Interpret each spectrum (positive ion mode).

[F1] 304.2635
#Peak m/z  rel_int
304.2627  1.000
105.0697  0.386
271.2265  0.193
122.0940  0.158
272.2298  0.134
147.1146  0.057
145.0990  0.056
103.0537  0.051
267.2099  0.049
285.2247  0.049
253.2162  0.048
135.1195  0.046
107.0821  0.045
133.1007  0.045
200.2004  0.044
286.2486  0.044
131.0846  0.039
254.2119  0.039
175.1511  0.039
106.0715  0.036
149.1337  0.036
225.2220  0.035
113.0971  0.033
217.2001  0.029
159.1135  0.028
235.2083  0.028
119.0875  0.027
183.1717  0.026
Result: Tentatively Phenylethylamide 303.3, CCCCCCCCCCCC(=O)NCCc1ccccc1 or a related isomer (C20H33NO, [M+H]+). RT = 529 s

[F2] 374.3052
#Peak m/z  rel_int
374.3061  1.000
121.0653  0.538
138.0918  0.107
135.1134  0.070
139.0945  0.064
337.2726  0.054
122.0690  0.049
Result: Likely formula C24H39NO2 ([M+H]+, ion C24H40NO2+). Class: Phenols. Confidence 0.93. RT = 530 s.
Annotated peaks: m/z 374.3061 C24H40NO2+ precursor | m/z 138.0918 C8H12NO+ | m/z 121.0653 C8H9O+

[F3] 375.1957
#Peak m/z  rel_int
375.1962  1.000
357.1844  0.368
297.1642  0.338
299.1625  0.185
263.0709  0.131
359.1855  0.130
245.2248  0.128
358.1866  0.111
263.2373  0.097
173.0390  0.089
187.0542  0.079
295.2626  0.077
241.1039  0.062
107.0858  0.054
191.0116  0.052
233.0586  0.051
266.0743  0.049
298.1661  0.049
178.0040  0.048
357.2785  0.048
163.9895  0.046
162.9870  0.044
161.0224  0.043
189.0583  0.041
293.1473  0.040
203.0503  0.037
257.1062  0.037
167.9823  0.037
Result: Best ion formula, uncertain: C25H27O3+. Confidence 0.65. RT = 539 s.
Ranked candidates for C25H26O3 [M+H]+: O=C1C(=O)c2ccccc2C(O)=C1CCCc1ccc(C2CCCCC2)cc1: 0.10 | not listed: 0.90
Annotated peaks: m/z 375.1962 C25H27O3+ precursor | m/z 357.1844 C25H25O2+ (H2O lost) | m/z 299.1625 C19H23O3+ (C6H4 lost) | m/z 297.1642 C23H21+ (C2H6O3 lost) | m/z 263.0709 C17H11O3+ | m/z 233.0586 C16H9O2+ | m/z 161.0224 C9H5O3+ | m/z 107.0858 C8H11+

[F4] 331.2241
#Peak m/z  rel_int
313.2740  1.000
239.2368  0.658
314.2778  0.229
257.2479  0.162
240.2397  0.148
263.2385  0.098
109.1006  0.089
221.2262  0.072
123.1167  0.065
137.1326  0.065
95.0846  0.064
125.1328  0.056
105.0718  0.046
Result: Fragments with one fitting formula: 137.1326 C10H17+, 125.1328 C9H17+, 123.1167 C9H15+, 109.1006 C8H13+. Formula: undetermined. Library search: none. RT = 545 s

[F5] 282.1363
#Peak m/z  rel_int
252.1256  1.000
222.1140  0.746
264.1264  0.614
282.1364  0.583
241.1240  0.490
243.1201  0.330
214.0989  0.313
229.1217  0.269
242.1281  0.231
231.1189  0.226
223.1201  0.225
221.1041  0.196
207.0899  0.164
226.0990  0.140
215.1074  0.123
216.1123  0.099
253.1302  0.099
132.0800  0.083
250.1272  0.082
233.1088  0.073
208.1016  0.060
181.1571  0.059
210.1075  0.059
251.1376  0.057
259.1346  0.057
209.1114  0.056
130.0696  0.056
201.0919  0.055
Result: Losses from the precursor: H2O to 264.1264, CH2O to 252.1256, C2H4O2 to 222.1140. Fragments with one fitting formula: 132.0800 C9H10N+. Formula: undetermined. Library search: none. RT = 552 s

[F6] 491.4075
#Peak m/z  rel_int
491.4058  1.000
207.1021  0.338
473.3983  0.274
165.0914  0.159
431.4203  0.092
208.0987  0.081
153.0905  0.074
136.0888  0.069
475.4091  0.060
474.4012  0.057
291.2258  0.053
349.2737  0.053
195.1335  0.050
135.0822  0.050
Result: Best ion formula, uncertain: C31H55O4+. Confidence 0.52. RT = 563 s.
Annotated peaks: m/z 491.4058 C31H55O4+ precursor | m/z 473.3983 C31H53O3+ (H2O lost) | m/z 349.2737 C22H37O3+ | m/z 207.1021 C12H15O3+ | m/z 165.0914 C10H13O2+ | m/z 153.0905 C9H13O2+ | m/z 136.0888 C9H12O+•

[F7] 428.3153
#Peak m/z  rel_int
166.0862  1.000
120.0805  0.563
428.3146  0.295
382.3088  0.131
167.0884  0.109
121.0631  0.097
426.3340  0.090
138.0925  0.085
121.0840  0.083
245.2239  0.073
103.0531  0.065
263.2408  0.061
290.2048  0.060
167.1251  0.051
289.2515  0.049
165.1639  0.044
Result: Losses from the precursor: CH2O2 to 382.3088. Fragments with one fitting formula: 120.0805 C8H10N+. Formula: undetermined. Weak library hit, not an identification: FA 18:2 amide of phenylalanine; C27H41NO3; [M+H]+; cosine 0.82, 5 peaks. RT = 566 s

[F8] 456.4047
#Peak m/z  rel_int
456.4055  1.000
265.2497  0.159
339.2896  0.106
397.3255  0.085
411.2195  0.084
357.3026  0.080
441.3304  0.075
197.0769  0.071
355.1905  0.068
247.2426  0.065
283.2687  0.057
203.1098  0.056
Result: Best ion formula, uncertain: C27H54NO4+. RT = 567 s

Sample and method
Source: Homo sapiens
Mass spectrometer: maXis
Study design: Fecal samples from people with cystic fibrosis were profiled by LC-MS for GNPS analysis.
Material: feces
Clinical group: cystic fibrosis
Dataset: CF Fecal study
Keywords: cystic fibrosis, fecal
MassIVE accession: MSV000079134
